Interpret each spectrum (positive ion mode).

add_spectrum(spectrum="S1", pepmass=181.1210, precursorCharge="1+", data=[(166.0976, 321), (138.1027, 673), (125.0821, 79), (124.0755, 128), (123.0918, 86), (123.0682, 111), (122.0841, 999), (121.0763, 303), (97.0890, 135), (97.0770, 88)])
Low-mass fragments fit 166.0976 C8H12N3O+, 138.1027 C7H12N3+, 125.0821 C5H9N4+, 124.0755 C7H10NO+, 123.0918 C7H11N2+, 121.0763 C7H9N2+. No confident formula. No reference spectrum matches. tR 914 s.

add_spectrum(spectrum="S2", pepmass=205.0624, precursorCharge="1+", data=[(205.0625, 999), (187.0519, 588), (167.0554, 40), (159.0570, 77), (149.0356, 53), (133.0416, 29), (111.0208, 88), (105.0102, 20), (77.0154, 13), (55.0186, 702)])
Mass differences fit H2O to 187.0519, CH2O2 to 159.0570. No confident formula. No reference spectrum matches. tR 920 s.

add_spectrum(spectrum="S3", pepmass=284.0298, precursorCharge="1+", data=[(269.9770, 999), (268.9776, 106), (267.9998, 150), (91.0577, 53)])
Likely inorganic or metal-containing ion. (p = 0.80). tR 900 s.

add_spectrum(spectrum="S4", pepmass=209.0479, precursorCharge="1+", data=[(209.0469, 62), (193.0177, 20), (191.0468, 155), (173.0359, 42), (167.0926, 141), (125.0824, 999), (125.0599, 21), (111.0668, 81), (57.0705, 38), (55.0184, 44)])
Low-mass fragments fit 111.0668 C4H7N4+. No confident formula. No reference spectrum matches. tR 901 s.

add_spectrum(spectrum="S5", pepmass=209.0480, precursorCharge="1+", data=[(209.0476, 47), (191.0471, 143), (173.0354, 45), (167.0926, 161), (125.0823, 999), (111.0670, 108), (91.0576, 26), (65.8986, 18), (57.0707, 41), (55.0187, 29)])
Low-mass fragments fit 111.0670 C4H7N4+. No confident formula. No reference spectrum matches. tR 918 s.

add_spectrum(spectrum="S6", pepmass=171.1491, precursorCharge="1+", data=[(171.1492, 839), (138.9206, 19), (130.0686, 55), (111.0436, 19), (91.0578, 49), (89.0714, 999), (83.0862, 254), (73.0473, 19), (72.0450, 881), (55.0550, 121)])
Ion C9H19N2O+, likely [M+H]+ of C9H18N2O; structure open. (p = 0.90). tR 905 s.
Ranked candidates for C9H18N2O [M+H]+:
  3-Cyclohexyl-1,1-dimethylurea, CN(C)C(=O)NC1CCCCC1: 14%
  not listed: 86%
Fragment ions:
  m/z 55.0550 C4H7+
  m/z 72.0450 C3H6NO+ loss of C6H13N
  m/z 83.0862 C6H11+ loss of C3H8N2O
  m/z 89.0714 C3H9N2O+ loss of C6H10
  m/z 171.1492 precursor

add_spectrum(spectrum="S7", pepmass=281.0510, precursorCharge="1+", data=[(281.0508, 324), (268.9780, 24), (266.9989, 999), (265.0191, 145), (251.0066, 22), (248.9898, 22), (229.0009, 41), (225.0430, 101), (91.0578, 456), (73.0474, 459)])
Likely siloxane background ion. (p = 0.95). tR 901 s.

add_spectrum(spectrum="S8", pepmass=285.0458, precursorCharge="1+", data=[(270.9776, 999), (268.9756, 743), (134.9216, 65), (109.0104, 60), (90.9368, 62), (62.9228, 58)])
Likely inorganic or metal-containing ion. This scan alone may not settle the call. (p = 0.78). tR 917 s.

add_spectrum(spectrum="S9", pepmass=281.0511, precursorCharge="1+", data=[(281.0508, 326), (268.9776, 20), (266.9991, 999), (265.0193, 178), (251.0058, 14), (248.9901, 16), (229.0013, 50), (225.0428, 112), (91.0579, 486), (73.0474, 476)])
Likely siloxane background ion. (p = 0.95). tR 912 s.

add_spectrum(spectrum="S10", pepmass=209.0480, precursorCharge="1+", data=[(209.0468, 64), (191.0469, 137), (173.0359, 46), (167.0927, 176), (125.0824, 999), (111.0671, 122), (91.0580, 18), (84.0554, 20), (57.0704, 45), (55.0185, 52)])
Low-mass fragments fit 111.0671 C4H7N4+. No confident formula. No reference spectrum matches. tR 912 s.

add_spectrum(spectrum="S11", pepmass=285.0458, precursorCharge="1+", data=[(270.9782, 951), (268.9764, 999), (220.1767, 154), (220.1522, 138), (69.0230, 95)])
Likely inorganic or metal-containing ion. This scan alone may not settle the call. (p = 0.78). tR 900 s.

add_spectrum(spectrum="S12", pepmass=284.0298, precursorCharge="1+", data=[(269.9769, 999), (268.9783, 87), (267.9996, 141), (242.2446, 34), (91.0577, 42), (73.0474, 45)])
Likely inorganic or metal-containing ion. (p = 0.80). tR 912 s.

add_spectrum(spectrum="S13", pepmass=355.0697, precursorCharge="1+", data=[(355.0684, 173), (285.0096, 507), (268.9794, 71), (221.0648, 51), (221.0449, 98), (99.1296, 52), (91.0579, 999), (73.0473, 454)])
Likely siloxane background ion. (p = 0.95). tR 910 s.

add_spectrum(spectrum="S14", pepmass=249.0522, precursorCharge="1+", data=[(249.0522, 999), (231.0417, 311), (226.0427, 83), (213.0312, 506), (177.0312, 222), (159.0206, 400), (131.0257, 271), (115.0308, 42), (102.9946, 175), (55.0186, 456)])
Best ion formula, uncertain: C9H14O6P+. (p = 0.79). tR 902 s.
Ranked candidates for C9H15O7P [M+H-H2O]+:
  3-[bis(2-carboxyethyl)phosphoryl]propanoic acid, O=C(O)CCP(=O)(CCC(=O)O)CCC(=O)O: 30%
  not listed: 70%
Fragment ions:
  m/z 55.0186 C3H3O+
  m/z 159.0206 C6H8O3P+ loss of C3H6O3
  m/z 177.0312 C6H10O4P+ loss of C3H4O2
  m/z 213.0312 C9H10O4P+ loss of 2 H2O
  m/z 231.0417 C9H12O5P+ loss of H2O
  m/z 249.0522 precursor

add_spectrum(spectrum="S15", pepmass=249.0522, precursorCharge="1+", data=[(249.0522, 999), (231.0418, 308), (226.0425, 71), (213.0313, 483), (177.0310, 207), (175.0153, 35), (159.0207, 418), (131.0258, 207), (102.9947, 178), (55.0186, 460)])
Best ion formula, uncertain: C9H14O6P+. (p = 0.79). tR 916 s.
Ranked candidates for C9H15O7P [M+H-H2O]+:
  3-[bis(2-carboxyethyl)phosphoryl]propanoic acid, O=C(O)CCP(=O)(CCC(=O)O)CCC(=O)O: 30%
  not listed: 70%
Fragment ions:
  m/z 55.0186 C3H3O+
  m/z 159.0207 C6H8O3P+ loss of C3H6O3
  m/z 175.0153 C6H8O4P+ loss of C3H6O2
  m/z 177.0310 C6H10O4P+ loss of C3H4O2
  m/z 213.0313 C9H10O4P+ loss of 2 H2O
  m/z 231.0418 C9H12O5P+ loss of H2O
  m/z 249.0522 precursor

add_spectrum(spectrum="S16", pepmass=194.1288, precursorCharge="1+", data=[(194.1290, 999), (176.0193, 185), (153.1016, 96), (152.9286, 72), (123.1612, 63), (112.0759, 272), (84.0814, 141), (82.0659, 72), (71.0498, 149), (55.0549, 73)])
The ion is C10H16N3O+. This scan alone may not settle the call. (p = 0.96). tR 909 s.
Fragment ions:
  m/z 55.0549 C4H7+
  m/z 71.0498 C4H7O+
  m/z 82.0659 C5H8N+
  m/z 84.0814 C5H10N+
  m/z 112.0759 C6H10NO+ loss of C4H6N2
  m/z 153.1016 C8H13N2O+ loss of C2H3N
  m/z 194.1290 precursor

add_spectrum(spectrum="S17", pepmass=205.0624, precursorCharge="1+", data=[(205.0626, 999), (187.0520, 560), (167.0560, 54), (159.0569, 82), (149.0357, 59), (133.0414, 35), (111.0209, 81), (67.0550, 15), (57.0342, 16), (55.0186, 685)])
Mass differences fit H2O to 187.0520, CH2O2 to 159.0569. No confident formula. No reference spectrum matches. tR 903 s.

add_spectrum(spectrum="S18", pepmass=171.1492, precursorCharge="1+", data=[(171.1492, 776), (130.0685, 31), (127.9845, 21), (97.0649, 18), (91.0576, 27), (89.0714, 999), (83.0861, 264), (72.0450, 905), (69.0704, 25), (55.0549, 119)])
Ion C9H19N2O+, likely [M+H]+ of C9H18N2O; structure open. (p = 0.90). tR 899 s.
Ranked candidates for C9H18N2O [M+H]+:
  3-Cyclohexyl-1,1-dimethylurea, CN(C)C(=O)NC1CCCCC1: 14%
  not listed: 86%
Fragment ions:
  m/z 55.0549 C4H7+
  m/z 72.0450 C3H6NO+ loss of C6H13N
  m/z 83.0861 C6H11+ loss of C3H8N2O
  m/z 89.0714 C3H9N2O+ loss of C6H10
  m/z 171.1492 precursor

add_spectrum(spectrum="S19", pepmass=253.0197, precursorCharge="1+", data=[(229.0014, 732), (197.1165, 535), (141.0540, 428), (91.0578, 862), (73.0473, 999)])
Reads as iron adduct ion (FeC7H17O4S+). This scan alone may not settle the call. (p = 0.90). tR 907 s.

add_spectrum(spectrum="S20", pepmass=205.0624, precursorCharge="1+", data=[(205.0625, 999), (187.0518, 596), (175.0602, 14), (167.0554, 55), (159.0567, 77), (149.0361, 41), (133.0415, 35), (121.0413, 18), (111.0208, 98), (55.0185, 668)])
Mass differences fit H2O to 187.0518, CH2O2 to 159.0567. No confident formula. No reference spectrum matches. tR 898 s.

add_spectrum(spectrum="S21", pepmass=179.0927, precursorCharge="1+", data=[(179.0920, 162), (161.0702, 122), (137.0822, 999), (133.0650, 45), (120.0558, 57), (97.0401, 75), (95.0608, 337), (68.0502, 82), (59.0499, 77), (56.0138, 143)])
Ion C8H11N4O+, likely [M+H]+ of C8H10N4O; structure open. (p = 0.88). tR 903 s.
Fragment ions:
  m/z 56.0138 C2H2NO+
  m/z 59.0499 C3H7O+
  m/z 68.0502 C4H6N+
  m/z 95.0608 C5H7N2+ loss of C3H4N2O
  m/z 97.0401 C4H5N2O+ loss of C4H6N2
  m/z 120.0558 C6H6N3+ loss of C2H5NO
  m/z 137.0822 C6H9N4+ loss of C2H2O
  m/z 179.0920 precursor

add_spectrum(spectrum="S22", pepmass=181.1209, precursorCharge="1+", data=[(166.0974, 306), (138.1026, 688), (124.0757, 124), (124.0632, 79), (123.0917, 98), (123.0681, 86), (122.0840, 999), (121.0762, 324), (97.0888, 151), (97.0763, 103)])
Low-mass fragments fit 166.0974 C8H12N3O+, 138.1026 C7H12N3+, 124.0757 C7H10NO+, 123.0917 C7H11N2+, 121.0762 C7H9N2+. No confident formula. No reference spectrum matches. tR 919 s.

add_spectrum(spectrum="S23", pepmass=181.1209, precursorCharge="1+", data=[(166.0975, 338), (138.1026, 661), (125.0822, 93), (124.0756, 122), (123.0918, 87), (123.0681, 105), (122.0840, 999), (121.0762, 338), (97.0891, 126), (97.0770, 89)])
Low-mass fragments fit 166.0975 C8H12N3O+, 138.1026 C7H12N3+, 125.0822 C5H9N4+, 124.0756 C7H10NO+, 123.0918 C7H11N2+, 121.0762 C7H9N2+. No confident formula. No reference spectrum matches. tR 908 s.

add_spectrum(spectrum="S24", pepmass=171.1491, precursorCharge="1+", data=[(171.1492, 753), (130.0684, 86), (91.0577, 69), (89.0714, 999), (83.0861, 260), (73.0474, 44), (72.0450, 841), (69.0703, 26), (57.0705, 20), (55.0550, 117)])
Ion C9H19N2O+, likely [M+H]+ of C9H18N2O; structure open. (p = 0.89). tR 910 s.
Ranked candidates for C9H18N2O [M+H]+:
  3-Cyclohexyl-1,1-dimethylurea, CN(C)C(=O)NC1CCCCC1: 14%
  not listed: 86%
Fragment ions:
  m/z 55.0550 C4H7+
  m/z 72.0450 C3H6NO+ loss of C6H13N
  m/z 83.0861 C6H11+ loss of C3H8N2O
  m/z 89.0714 C3H9N2O+ loss of C6H10
  m/z 171.1492 precursor

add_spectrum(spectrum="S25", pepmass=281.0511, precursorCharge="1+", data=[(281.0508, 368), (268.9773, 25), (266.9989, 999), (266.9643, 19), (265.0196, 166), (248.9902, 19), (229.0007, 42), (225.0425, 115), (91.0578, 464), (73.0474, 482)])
Likely siloxane background ion. (p = 0.95). tR 906 s.

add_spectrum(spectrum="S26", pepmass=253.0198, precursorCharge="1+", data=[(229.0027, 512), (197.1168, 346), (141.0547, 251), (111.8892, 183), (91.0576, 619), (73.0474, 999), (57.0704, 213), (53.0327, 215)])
Reads as iron adduct ion (FeC7H17O4S+). This scan alone may not settle the call. (p = 0.90). tR 912 s.

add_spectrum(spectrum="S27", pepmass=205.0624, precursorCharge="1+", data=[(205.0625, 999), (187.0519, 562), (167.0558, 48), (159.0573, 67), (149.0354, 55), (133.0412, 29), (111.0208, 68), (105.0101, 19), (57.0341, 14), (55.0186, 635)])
Mass differences fit H2O to 187.0519, CH2O2 to 159.0573. No confident formula. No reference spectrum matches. tR 914 s.

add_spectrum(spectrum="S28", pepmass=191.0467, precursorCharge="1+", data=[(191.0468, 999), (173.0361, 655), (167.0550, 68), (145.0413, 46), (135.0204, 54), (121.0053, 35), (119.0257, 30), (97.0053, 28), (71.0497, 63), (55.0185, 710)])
Best ion formula, uncertain: C7H12O4P+. (p = 0.61). tR 909 s.
Fragment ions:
  m/z 55.0185 C3H3O+
  m/z 71.0497 C4H7O+
  m/z 121.0053 C3H6O3P+ loss of C4H6O
  m/z 135.0204 C4H8O3P+ loss of C3H4O
  m/z 173.0361 C7H10O3P+ loss of H2O
  m/z 191.0468 precursor

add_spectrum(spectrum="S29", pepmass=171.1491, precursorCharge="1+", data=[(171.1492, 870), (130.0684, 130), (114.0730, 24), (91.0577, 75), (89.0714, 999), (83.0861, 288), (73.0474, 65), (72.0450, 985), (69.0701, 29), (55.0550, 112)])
Ion C9H19N2O+, likely [M+H]+ of C9H18N2O; structure open. (p = 0.89). tR 915 s.
Ranked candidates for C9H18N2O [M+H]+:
  3-Cyclohexyl-1,1-dimethylurea, CN(C)C(=O)NC1CCCCC1: 14%
  not listed: 86%
Fragment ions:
  m/z 55.0550 C4H7+
  m/z 72.0450 C3H6NO+ loss of C6H13N
  m/z 83.0861 C6H11+ loss of C3H8N2O
  m/z 89.0714 C3H9N2O+ loss of C6H10
  m/z 171.1492 precursor

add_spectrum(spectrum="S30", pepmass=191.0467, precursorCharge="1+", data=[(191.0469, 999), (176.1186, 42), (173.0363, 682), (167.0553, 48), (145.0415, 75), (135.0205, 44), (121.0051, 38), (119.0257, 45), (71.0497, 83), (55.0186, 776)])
Best ion formula, uncertain: C7H12O4P+. (p = 0.61). tR 898 s.
Fragment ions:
  m/z 55.0186 C3H3O+
  m/z 71.0497 C4H7O+
  m/z 121.0051 C3H6O3P+ loss of C4H6O
  m/z 135.0205 C4H8O3P+ loss of C3H4O
  m/z 173.0363 C7H10O3P+ loss of H2O
  m/z 191.0469 precursor

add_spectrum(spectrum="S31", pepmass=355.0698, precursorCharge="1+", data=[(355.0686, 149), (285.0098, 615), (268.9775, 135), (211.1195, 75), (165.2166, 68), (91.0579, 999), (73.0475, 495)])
Likely siloxane background ion. (p = 0.95). tR 916 s.

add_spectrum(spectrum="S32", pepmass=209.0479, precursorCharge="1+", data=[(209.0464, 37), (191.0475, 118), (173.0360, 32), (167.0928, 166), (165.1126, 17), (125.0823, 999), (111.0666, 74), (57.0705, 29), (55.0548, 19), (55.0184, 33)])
Low-mass fragments fit 111.0666 C4H7N4+. No confident formula. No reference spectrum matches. tR 896 s.

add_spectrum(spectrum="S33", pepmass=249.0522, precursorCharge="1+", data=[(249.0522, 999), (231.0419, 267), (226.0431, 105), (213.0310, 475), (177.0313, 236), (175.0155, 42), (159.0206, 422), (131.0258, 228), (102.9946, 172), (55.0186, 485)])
Best ion formula, uncertain: C9H14O6P+. (p = 0.79). tR 908 s.
Ranked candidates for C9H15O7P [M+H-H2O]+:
  3-[bis(2-carboxyethyl)phosphoryl]propanoic acid, O=C(O)CCP(=O)(CCC(=O)O)CCC(=O)O: 30%
  not listed: 70%
Fragment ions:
  m/z 55.0186 C3H3O+
  m/z 159.0206 C6H8O3P+ loss of C3H6O3
  m/z 175.0155 C6H8O4P+ loss of C3H6O2
  m/z 177.0313 C6H10O4P+ loss of C3H4O2
  m/z 213.0310 C9H10O4P+ loss of 2 H2O
  m/z 231.0419 C9H12O5P+ loss of H2O
  m/z 249.0522 precursor

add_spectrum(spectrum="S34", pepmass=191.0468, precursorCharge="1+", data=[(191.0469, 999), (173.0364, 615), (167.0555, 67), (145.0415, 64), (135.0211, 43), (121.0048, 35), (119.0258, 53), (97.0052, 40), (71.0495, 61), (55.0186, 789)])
Best ion formula, uncertain: C7H12O4P+. (p = 0.61). tR 904 s.
Fragment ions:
  m/z 55.0186 C3H3O+
  m/z 71.0495 C4H7O+
  m/z 97.0052 CH6O3P+ loss of C6H6O
  m/z 121.0048 C3H6O3P+ loss of C4H6O
  m/z 135.0211 C4H8O3P+ loss of C3H4O
  m/z 173.0364 C7H10O3P+ loss of H2O
  m/z 191.0469 precursor

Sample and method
Source given for the study: environmental samples
MS platform: Q Exactive HF
Preparation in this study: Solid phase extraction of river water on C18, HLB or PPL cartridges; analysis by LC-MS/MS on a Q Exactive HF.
This injection: extract: HLB solid phase extraction; material: river water dissolved organic matter
Dataset: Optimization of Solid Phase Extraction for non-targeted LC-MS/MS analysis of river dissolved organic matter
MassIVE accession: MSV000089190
